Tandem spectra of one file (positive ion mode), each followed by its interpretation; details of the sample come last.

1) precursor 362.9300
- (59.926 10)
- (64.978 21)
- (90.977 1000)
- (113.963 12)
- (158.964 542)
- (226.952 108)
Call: Likely salt cluster ion: C2H9O10SNa6+. Eluted at 11.8 min.

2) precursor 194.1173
- (58.066 220) (C3H8N+)
- (107.049 38) (C7H7O+ loss of C4H9NO)
- (111.968 19)
- (124.087 13)
- (130.966 31)
- (135.044 698) (C8H7O2+ loss of C3H9N)
- (135.091 48)
- (136.047 35)
- (136.087 20)
- (148.977 57)
- (151.097 12)
- (152.082 10)
- (152.118 39)
- (176.081 19)
- (176.118 11)
- (177.077 14)
- (177.101 10)
- (194.117 1000) (precursor)
Call: Ion C11H16NO2+, likely [M+H]+ of C11H15NO2; structure open. This scan alone may not settle the call. Eluted at 11.8 min.

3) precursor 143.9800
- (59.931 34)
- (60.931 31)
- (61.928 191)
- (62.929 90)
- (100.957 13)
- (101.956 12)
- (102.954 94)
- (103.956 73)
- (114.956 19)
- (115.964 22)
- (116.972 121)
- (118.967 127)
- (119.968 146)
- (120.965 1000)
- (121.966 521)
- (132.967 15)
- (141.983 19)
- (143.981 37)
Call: Reads as inorganic or metal-containing ion. Eluted at 11.9 min.

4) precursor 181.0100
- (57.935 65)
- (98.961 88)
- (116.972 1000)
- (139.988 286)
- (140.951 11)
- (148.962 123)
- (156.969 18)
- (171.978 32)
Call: Reads as inorganic or metal-containing ion. Eluted at 11.9 min.

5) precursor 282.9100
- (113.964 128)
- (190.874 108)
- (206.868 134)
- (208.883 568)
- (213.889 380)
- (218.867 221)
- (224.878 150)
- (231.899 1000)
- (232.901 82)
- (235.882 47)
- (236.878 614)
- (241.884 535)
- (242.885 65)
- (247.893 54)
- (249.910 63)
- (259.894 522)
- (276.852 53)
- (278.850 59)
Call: Reads as inorganic or metal-containing ion. Eluted at 11.9 min.

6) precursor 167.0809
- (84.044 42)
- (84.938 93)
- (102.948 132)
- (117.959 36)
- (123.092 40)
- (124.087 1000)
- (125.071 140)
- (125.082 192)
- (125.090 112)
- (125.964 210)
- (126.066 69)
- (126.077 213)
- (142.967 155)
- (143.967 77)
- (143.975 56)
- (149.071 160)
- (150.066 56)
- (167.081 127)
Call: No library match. No formula scored well. Mass differences fit H2O to 149.071, C2H2O to 125.071. By mass alone: 126.066 C5H8N3O+, 125.082 C5H9N4+, 125.071 C6H9N2O+. Eluted at 11.8 min.

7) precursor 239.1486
- (89.060 1000) (C4H9O2+)
- (110.046 64)
- (133.086 373) (C6H13O3+)
- (188.227 73)
Call: Tentatively pentaethylene glycol, OCCOCCOCCOCCOCCO (C10H22O6, [M+H]+). Eluted at 11.7 min.
Chance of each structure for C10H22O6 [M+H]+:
pentaethylene glycol, OCCOCCOCCOCCOCCO, p=0.65
none of these, p=0.35

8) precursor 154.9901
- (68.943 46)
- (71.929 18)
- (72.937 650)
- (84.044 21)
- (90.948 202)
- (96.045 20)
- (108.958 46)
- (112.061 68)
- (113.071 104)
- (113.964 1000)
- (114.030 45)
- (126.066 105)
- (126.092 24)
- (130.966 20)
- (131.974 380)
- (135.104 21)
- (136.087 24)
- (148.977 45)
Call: Likely iron adduct ion: FeC4H7N2O+. Eluted at 11.8 min.

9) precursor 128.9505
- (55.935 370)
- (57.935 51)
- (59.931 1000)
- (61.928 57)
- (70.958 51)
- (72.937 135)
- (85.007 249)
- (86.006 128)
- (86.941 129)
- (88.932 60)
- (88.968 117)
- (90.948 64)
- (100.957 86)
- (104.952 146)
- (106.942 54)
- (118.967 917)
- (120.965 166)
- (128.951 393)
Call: Reads as inorganic or metal-containing ion. Eluted at 11.9 min.

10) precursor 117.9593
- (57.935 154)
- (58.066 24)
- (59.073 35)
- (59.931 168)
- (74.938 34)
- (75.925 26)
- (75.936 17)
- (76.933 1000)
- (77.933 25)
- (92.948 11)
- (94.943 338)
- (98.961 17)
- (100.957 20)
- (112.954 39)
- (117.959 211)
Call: Reads as inorganic or metal-containing ion. Eluted at 11.9 min.

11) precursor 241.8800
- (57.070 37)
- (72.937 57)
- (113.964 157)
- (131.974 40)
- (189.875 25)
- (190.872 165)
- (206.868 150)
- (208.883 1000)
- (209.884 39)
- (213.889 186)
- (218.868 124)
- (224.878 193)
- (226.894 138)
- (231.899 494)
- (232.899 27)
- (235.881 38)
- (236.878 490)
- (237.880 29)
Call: Reads as inorganic or metal-containing ion. Eluted at 11.9 min.

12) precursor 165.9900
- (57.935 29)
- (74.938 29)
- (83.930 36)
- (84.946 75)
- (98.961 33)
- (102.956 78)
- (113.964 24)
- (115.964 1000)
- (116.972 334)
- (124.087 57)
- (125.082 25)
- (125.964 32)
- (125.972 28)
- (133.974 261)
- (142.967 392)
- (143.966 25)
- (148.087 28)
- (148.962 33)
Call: Reads as inorganic or metal-containing ion. Eluted at 11.9 min.

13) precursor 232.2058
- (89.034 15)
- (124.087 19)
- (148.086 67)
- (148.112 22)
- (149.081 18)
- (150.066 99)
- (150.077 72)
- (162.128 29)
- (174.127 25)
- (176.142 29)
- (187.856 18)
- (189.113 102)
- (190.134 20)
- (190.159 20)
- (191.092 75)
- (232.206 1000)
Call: The ion is C16H26N+. This scan alone may not settle the call. Eluted at 11.7 min.

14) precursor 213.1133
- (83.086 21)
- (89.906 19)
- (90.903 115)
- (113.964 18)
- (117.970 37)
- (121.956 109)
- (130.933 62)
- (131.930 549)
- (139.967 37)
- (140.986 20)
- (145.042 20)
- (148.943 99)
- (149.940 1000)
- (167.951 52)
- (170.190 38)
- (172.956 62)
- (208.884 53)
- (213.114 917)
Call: Reads as inorganic or metal-containing ion. Eluted at 11.8 min.

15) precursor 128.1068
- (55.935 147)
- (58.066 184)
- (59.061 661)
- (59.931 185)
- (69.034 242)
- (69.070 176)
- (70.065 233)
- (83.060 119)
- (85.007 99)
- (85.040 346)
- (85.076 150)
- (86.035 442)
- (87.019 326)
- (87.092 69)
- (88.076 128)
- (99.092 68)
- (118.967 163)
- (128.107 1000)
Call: Ion C7H14NO+, likely [M+H]+ of C7H13NO; structure open. Eluted at 11.8 min.

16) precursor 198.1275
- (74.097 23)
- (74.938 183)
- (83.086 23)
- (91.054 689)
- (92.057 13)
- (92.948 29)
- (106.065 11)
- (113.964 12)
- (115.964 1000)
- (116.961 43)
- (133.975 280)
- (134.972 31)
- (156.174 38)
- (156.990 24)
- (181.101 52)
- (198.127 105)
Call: The ion is C14H16N+. Much of the strong signal is not assigned to this ion. Eluted at 11.8 min.

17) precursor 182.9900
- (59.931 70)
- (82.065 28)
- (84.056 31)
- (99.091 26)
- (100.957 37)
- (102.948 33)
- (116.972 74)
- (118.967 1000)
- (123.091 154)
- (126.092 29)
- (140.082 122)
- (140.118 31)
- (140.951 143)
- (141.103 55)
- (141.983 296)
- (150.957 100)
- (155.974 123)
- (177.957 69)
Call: Reads as inorganic or metal-containing ion. Eluted at 11.8 min.

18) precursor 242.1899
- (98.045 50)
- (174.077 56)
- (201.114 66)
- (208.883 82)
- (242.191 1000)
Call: Best ion formula, uncertain: C17H24N+. Eluted at 11.7 min.

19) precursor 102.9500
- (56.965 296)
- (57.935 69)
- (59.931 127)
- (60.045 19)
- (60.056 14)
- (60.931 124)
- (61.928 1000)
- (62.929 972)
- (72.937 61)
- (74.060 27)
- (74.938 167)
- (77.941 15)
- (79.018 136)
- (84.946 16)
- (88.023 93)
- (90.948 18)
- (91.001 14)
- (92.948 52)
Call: Reads as inorganic or metal-containing ion. Eluted at 11.9 min.

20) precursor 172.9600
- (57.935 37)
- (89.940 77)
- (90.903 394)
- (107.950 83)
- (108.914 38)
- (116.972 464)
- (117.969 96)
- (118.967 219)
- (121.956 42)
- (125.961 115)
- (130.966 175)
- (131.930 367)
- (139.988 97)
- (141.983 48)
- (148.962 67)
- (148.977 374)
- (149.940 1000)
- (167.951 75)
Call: Reads as inorganic or metal-containing ion. Eluted at 11.9 min.

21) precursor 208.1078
- (84.044 341) (C4H6NO+)
- (108.044 141) (C6H6NO+)
- (115.964 260)
- (117.959 491)
- (124.087 164) (C6H10N3+ loss of C4H4O2)
- (125.071 213) (C6H9N2O+ loss of C4H5NO)
- (135.970 135)
- (148.087 192) (C8H10N3+ loss of C2H4O2)
- (149.059 164) (C9H9O2+ loss of CH5N3)
- (149.071 776) (C8H9N2O+ loss of C2H5NO)
- (149.107 284) (C9H13N2+ loss of CHNO2)
- (150.065 292) (C7H8N3O+ loss of C3H6O)
- (165.114 196)
- (166.097 804) (C8H12N3O+ loss of C2H2O)
- (167.081 225) (C8H11N2O2+ loss of C2H3N)
- (167.093 354) (C9H13NO2+•)
- (190.097 577) (C10H12N3O+ loss of H2O)
- (208.108 1000) (precursor)
Call: Best ion formula, uncertain: C10H14N3O2+. Eluted at 11.8 min.
Chance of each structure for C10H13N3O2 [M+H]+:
N-(3-acetamido-5-aminophenyl)acetamide, CC(=O)Nc1cc(N)cc(NC(C)=O)c1, p=0.10
N-(3-acetamido-4-aminophenyl)acetamide, CC(=O)Nc1ccc(N)c(NC(C)=O)c1, p=0.05
N-(4-acetamido-3-aminophenyl)acetamide, CC(=O)Nc1ccc(NC(C)=O)c(N)c1, p=0.03
none of these, p=0.82

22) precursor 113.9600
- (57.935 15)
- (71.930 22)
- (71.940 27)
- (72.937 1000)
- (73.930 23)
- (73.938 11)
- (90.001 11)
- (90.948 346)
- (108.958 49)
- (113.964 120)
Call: Reads as inorganic or metal-containing ion. Eluted at 11.9 min.

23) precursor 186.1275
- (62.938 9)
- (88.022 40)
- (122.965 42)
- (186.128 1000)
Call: Reads as inorganic or metal-containing ion. This scan alone may not settle the call. Eluted at 11.7 min.

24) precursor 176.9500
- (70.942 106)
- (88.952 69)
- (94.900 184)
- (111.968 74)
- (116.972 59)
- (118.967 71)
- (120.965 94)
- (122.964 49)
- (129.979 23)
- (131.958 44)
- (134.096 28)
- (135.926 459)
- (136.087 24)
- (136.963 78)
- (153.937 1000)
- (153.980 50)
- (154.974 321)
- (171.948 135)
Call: Reads as inorganic or metal-containing ion. Eluted at 11.9 min.

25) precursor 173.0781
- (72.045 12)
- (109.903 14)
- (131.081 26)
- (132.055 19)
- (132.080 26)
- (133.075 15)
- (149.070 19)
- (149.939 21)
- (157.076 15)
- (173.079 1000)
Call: Reads as inorganic or metal-containing ion. This scan alone may not settle the call. Eluted at 11.8 min.

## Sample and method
Organism or sample type: Rattus
Acquired on: Q Exactive
Preparation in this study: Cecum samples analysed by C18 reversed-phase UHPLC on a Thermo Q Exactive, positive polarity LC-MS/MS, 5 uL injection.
Material: cecum
Method: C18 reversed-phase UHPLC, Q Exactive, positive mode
Study: SEED - Rat Cecum
